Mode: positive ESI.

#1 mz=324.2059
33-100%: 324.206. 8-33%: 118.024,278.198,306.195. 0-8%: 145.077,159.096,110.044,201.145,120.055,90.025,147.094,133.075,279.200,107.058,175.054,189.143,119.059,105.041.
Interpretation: Losses from the precursor: H2O to 306.195, CH2O2 to 278.198. Fragments with one fitting formula: 133.075 C8H9N2+. RT = 2.5 min

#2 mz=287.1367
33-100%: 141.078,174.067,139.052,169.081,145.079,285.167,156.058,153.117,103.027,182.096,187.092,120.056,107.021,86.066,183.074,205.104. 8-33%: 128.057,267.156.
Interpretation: Losses from the precursor: C6H10O4 to 141.078. Fragments with one fitting formula: 120.056 C6H6N3+. RT = 2.6 min

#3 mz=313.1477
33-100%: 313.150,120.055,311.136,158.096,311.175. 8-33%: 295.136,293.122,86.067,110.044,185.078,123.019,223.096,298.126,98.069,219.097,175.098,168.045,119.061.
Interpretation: Losses from the precursor: H2O to 295.136. Fragments with one fitting formula: 158.096 C11H12N+, 120.055 C6H6N3+. RT = 2.9 min

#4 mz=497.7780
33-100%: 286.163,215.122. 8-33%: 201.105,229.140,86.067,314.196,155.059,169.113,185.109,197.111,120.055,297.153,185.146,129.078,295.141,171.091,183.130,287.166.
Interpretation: Fragments with one fitting formula: 171.091 C11H11N2+, 120.055 C6H6N3+. RT = 3.0 min

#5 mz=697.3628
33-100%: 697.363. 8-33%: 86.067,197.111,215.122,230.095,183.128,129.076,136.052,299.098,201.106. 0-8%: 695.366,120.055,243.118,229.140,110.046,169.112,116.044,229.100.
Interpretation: Fragments with one fitting formula: 120.055 C6H6N3+. RT = 3.0 min

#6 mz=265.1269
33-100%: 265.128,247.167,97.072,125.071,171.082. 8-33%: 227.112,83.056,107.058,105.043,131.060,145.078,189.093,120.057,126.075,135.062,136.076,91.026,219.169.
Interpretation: Fragments with one fitting formula: 136.076 C8H10NO+, 125.071 C6H9N2O+. Often a marker: 136.076 (tyrosine immonium); isomers are possible. RT = 3.0 min

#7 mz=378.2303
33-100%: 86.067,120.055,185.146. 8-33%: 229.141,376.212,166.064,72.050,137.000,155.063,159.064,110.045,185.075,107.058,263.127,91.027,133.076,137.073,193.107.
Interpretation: Fragments with one fitting formula: 133.076 C8H9N2+, 120.055 C6H6N3+. RT = 3.1 min

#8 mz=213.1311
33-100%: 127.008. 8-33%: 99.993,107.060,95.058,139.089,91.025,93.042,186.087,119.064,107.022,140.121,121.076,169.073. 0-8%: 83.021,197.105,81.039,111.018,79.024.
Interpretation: No confident match or formula. RT = 3.1 min

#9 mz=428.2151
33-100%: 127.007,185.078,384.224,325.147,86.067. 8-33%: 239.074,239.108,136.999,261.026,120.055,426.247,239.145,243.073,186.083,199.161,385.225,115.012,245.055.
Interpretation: Losses from the precursor: CO2 to 384.224. Fragments with one fitting formula: 120.055 C6H6N3+. RT = 3.1 min

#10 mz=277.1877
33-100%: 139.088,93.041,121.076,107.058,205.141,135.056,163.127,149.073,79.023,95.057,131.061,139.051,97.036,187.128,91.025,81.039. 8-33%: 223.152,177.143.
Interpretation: Not annotated. RT = 3.3 min

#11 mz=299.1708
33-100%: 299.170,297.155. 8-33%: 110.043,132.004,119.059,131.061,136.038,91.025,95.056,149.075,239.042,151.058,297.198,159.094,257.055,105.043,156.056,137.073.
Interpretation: Not annotated. RT = 3.3 min

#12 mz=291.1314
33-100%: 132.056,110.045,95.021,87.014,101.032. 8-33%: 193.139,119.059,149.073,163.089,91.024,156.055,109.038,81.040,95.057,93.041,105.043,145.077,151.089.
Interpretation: No confident match or formula. RT = 3.4 min

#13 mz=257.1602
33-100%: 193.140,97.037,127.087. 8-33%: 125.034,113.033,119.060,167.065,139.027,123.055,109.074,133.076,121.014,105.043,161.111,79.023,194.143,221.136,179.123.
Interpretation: Fragments with one fitting formula: 127.087 C6H11N2O+, 125.034 C5H5N2O2+, 119.060 C7H7N2+. RT = 3.5 min

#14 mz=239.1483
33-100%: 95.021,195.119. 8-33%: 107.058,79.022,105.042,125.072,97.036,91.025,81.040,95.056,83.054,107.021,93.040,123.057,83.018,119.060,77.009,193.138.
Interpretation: Fragments with one fitting formula: 119.060 C7H7N2+. RT = 3.5 min

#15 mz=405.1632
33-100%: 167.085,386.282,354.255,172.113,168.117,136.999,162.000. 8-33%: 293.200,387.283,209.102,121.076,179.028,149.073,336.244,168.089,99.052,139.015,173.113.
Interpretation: Fragments with one fitting formula: 172.113 C12H14N+, 121.076 C7H9N2+. RT = 3.6 min

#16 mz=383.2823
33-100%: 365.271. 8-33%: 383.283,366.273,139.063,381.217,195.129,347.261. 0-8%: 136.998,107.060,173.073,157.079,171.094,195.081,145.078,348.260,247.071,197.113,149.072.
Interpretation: Tentative formulas, best first: C21H40N2O2P+ (57% of fragment height). Losses from the precursor: H2O to 365.271. Fragments with one fitting formula: 107.060 C6H7N2+. RT = 3.6 min

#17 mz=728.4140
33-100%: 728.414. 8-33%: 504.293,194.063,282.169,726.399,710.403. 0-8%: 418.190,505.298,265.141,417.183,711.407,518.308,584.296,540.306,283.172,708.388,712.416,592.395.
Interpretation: Losses from the precursor: H2O to 710.403. RT = 3.6 min

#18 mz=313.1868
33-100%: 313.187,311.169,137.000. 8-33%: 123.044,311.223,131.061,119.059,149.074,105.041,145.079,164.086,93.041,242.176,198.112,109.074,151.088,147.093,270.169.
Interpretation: Not annotated. RT = 3.6 min

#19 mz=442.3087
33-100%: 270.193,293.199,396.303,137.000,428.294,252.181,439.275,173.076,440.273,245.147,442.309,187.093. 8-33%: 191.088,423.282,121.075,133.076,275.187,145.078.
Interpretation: Losses from the precursor: CH2O2 to 396.303. Fragments with one fitting formula: 133.076 C8H9N2+, 121.075 C7H9N2+. RT = 3.7 min

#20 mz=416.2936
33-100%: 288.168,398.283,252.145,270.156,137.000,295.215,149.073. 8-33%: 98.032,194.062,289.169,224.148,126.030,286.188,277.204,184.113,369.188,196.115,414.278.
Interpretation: Losses from the precursor: H2O to 398.283. RT = 3.8 min

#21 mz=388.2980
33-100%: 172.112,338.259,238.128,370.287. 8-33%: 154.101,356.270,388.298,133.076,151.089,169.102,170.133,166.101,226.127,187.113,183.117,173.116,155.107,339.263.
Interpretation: Losses from the precursor: H2O to 370.287, CH4O to 356.270. Fragments with one fitting formula: 172.112 C12H14N+, 169.102 C13H13+, 133.076 C8H9N2+. RT = 3.9 min

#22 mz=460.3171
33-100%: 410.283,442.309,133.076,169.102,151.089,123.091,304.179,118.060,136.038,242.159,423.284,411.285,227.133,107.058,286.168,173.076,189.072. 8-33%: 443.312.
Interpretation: Fragments with one fitting formula: 169.102 C13H13+, 133.076 C8H9N2+, 123.091 C7H11N2+. RT = 4.2 min

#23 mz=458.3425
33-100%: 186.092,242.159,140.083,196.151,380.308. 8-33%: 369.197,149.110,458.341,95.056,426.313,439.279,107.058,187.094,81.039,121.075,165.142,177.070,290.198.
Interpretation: Fragments with one fitting formula: 121.075 C7H9N2+. RT = 4.3 min

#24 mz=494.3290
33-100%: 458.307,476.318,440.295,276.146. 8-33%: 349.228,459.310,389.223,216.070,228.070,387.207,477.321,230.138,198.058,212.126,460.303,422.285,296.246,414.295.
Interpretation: Losses from the precursor: H2O to 476.318, 2 H2O to 458.307, 3 H2O to 440.295. RT = 4.3 min

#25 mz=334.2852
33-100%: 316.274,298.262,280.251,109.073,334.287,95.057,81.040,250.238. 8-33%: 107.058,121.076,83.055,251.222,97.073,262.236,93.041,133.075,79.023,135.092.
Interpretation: Losses from the precursor: H2O to 316.274, 2 H2O to 298.262. Fragments with one fitting formula: 133.075 C8H9N2+, 121.076 C7H9N2+. RT = 4.4 min

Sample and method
Organism: Ramaria sandaracina var. sandaracina
Acquired on: impact HD
Study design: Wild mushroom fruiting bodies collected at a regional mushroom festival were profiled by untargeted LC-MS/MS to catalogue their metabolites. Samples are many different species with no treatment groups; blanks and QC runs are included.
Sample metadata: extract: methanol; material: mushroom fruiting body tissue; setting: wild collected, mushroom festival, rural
Title: Mount Pisgah Mushrooms 2019 Samples
